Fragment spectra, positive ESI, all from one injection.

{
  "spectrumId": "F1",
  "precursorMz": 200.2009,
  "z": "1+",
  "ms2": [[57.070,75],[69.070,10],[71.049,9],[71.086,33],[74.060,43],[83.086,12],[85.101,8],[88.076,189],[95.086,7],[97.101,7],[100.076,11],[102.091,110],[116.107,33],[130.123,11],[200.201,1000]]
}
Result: Fragment formulas: 102.091 C5H12NO+, 88.076 C4H10NO+, 57.070 C4H9+. [M+H]+ of C12H25NO; probably Dodecanamide, CCCCCCCCCCCC(N)=O or a near isomer. Likely class: Fatty Acyls. Observed at 362 s.
Candidates for C12H25NO [M+H]+, with the chance of each: Dodecanamide, CCCCCCCCCCCC(N)=O, p=76%; not listed, p=24%

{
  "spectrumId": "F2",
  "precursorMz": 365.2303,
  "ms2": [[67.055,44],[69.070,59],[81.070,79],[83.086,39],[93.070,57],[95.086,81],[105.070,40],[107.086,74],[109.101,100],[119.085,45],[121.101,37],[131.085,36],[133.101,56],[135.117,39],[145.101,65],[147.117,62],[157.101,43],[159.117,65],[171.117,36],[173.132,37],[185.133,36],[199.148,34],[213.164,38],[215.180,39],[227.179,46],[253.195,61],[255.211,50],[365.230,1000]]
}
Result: Best ion formula, uncertain: C19H34NaO5+. Another ion of the same compound would help confirm this. Observed at 352 s.

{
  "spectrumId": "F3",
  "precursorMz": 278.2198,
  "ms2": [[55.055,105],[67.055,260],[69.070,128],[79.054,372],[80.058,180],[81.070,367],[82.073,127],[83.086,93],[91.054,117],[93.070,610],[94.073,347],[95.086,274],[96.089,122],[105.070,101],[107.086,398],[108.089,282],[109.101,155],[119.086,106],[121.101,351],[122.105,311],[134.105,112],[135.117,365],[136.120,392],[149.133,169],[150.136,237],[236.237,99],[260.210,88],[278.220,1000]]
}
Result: Losses from the precursor: H2O to 260.210. The ion is C18H29O2+. Likely class: Fatty Acyls. The selected precursor is its M+1 isotope peak. Observed at 367 s.

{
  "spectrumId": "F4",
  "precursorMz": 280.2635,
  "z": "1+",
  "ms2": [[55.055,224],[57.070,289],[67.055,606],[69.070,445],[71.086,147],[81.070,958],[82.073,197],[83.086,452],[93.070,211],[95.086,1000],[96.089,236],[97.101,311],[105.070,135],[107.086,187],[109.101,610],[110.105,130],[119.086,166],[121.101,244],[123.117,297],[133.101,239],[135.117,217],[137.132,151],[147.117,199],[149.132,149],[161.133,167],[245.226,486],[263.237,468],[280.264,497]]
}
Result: Losses from the precursor: NH3 to 263.237, H2O + NH3 to 245.226. Peaks explained: 263.237 C18H31O+, 245.226 C18H29+, 109.101 C8H13+, 95.086 C7H11+, 81.070 C6H9+, 67.055 C5H7+. The ion is C18H34NO+. Likely class: Fatty Acyls. Observed at 363 s.

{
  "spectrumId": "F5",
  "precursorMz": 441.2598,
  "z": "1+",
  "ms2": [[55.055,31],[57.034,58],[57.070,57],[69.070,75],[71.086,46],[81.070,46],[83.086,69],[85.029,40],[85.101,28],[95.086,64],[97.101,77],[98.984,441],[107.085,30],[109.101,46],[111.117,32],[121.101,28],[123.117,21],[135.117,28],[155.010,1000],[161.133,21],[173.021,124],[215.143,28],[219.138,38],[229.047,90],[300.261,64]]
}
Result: Tentatively the lipid LPG O-14:1 (C20H41O8P, [M+H]+). Observed at 353 s.

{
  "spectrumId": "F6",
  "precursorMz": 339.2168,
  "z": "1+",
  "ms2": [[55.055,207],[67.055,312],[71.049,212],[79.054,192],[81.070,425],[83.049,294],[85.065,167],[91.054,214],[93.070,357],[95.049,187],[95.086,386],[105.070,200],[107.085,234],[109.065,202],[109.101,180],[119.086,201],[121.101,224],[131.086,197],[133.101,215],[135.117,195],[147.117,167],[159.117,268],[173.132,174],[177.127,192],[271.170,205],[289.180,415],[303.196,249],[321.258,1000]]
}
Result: Losses from the precursor: 2 H2O to 303.196. Main product ions: 289.180 C18H25O3+, 95.086 C7H11+, 93.070 C7H9+, 81.070 C6H9+. The ion is C19H31O5+. Observed at 354 s.

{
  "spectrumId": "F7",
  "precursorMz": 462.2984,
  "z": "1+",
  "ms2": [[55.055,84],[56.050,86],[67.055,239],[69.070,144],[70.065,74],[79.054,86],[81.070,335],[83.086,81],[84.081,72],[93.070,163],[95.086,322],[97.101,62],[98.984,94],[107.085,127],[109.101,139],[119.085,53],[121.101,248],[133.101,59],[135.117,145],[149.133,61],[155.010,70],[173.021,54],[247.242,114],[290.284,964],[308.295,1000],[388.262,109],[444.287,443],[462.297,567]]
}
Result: Losses from the precursor: H2O to 444.287. Peaks explained: 308.295 C20H38NO+, 290.284 C20H36N+. Probably LPE O-18:3, C23H44NO6P, as [M+H]+. Observed at 375 s.

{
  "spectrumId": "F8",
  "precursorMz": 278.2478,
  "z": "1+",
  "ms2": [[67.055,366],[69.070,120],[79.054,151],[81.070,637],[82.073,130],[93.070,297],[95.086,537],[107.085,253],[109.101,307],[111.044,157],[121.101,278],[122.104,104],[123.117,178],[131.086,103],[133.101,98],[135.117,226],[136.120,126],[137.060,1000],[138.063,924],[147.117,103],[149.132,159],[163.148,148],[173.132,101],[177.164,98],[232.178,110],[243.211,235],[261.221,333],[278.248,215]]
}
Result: Losses from the precursor: NH3 to 261.221, H2O + NH3 to 243.211. The ion is C18H32NO+. This scan alone may not settle the call. Observed at 350 s.

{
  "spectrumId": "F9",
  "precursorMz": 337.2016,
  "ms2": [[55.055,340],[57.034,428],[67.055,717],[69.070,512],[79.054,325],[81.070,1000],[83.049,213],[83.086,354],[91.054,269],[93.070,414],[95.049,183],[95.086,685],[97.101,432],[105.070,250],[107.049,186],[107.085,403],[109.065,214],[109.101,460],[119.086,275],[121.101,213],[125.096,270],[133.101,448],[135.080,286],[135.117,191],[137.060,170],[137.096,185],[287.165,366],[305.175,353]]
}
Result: Losses from the precursor: CH4O to 305.175. Ranked ion formulas (unconfirmed): C19H29O5+ (score 0.72, explains 95%). If C19H29O5+: assigned ions: 109.101 C8H13+, 97.101 C7H13+, 95.086 C7H11+, 81.070 C6H9+, 69.070 C5H9+, 67.055 C5H7+. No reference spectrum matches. Observed at 362 s.

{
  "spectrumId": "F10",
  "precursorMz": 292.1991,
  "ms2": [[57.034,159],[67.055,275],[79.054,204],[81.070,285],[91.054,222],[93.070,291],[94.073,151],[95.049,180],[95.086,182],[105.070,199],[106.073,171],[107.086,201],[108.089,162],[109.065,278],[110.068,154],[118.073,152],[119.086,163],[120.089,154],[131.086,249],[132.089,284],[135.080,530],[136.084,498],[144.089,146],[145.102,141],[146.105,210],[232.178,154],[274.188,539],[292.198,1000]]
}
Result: Losses from the precursor: H2O to 274.188, C2H4O2 to 232.178. Likely formula C18H26O3 ([M+H]+, ion C18H27O3+). The selected precursor is its M+1 isotope peak. Observed at 357 s.

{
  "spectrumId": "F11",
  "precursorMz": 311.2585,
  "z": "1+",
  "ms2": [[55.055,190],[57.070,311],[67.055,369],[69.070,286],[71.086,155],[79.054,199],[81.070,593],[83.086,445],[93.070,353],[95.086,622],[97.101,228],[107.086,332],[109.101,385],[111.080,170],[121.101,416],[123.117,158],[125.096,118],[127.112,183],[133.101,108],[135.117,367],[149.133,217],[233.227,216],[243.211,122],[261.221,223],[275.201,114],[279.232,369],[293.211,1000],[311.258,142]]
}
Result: Losses from the precursor: CH4O to 279.232. Fragment formulas: 279.232 C18H31O2+, 109.101 C8H13+, 95.086 C7H11+, 83.086 C6H11+, 81.070 C6H9+, 67.055 C5H7+. The ion is C19H35O3+. Observed at 368 s.

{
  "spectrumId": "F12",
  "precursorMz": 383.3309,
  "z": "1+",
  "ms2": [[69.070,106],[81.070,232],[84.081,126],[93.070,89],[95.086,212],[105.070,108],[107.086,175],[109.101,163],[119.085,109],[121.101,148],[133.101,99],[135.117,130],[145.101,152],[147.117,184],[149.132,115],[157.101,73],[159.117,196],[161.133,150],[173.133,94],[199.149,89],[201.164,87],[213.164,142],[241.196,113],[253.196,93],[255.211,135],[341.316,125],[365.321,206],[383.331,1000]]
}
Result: Losses from the precursor: H2O to 365.321. By mass alone: 159.117 C12H15+, 109.101 C8H13+, 107.086 C8H11+, 95.086 C7H11+, 81.070 C6H9+. No confident formula. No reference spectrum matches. Observed at 366 s.

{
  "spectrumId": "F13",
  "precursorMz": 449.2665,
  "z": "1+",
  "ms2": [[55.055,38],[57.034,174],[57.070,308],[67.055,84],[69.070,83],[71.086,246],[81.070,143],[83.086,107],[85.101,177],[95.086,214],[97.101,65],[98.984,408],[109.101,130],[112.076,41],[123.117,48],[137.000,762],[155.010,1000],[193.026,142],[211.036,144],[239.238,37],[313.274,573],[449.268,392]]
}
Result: By mass alone: 109.101 C8H13+, 95.086 C7H11+, 85.101 C6H13+, 81.070 C6H9+, 71.086 C5H11+. Ranked ion formulas (unconfirmed): C22H42O7P+ (score 0.38, explains 85%). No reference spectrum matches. Observed at 381 s.

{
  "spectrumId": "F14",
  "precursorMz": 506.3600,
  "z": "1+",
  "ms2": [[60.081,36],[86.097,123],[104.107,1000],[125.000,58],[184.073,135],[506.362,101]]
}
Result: Peaks explained: 184.073 C5H15NO4P+, 104.107 C5H14NO+. Probably LPC O-18:2, C26H52NO6P, as [M+H]+. Observed at 379 s.

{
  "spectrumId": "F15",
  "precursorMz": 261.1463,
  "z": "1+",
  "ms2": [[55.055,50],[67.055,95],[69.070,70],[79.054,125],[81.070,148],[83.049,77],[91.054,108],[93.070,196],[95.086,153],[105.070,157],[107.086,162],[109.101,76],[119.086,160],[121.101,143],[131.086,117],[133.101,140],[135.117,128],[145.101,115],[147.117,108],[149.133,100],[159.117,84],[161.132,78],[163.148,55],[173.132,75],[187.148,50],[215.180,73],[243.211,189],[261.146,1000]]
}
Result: Assigned ions: 119.086 C9H11+, 107.086 C8H11+, 105.070 C8H9+, 93.070 C7H9+. Best ion formula, uncertain: C14H22NaO3+. Observed at 356 s.

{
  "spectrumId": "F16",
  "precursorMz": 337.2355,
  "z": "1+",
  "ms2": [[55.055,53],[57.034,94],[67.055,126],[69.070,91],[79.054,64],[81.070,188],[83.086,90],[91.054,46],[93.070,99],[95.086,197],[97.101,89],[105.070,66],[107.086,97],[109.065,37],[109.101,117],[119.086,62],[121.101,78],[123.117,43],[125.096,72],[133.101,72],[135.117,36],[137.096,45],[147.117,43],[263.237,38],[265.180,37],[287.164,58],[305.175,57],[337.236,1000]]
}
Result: Likely formula C18H34O4 ([M+Na]+, ion C18H34NaO4+). This scan alone may not settle the call. Observed at 357 s.

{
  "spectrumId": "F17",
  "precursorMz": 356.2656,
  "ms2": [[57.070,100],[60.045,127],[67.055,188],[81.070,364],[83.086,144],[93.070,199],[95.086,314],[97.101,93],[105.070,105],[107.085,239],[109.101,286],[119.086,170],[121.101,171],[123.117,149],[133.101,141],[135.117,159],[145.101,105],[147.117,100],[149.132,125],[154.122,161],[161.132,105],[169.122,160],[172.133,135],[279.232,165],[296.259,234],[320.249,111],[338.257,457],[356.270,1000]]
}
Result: Best ion formula, uncertain: C24H35O2+. The selected precursor is its M+1 isotope peak. Observed at 353 s.

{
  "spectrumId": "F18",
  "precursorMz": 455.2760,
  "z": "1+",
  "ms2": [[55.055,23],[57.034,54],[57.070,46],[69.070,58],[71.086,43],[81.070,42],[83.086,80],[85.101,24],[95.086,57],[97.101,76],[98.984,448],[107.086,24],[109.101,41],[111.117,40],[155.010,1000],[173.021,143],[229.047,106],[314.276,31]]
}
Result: Assigned ions: 173.021 C3H10O6P+, 155.010 C3H8O5P+, 98.984 H4O4P+. Tentatively the lipid LPG O-15:1 (C21H43O8P, [M+H]+). Observed at 368 s.

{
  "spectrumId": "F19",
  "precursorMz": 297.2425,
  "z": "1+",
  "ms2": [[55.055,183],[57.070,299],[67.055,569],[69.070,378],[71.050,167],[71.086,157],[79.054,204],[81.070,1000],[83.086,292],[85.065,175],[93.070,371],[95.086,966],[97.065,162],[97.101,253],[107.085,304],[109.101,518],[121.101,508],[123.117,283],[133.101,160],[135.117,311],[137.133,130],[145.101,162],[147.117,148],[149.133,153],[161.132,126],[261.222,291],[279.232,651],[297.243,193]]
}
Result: Losses from the precursor: H2O to 279.232, 2 H2O to 261.222. Assigned ions: 279.232 C18H31O2+, 109.101 C8H13+, 95.086 C7H11+, 81.070 C6H9+, 69.070 C5H9+, 67.055 C5H7+. Tentatively the lipid FA 18:1;O2 (C18H34O4, [M+H-H2O]+). Observed at 366 s.

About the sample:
Source given for the study: environmental samples
Instrument: Q Exactive
Preparation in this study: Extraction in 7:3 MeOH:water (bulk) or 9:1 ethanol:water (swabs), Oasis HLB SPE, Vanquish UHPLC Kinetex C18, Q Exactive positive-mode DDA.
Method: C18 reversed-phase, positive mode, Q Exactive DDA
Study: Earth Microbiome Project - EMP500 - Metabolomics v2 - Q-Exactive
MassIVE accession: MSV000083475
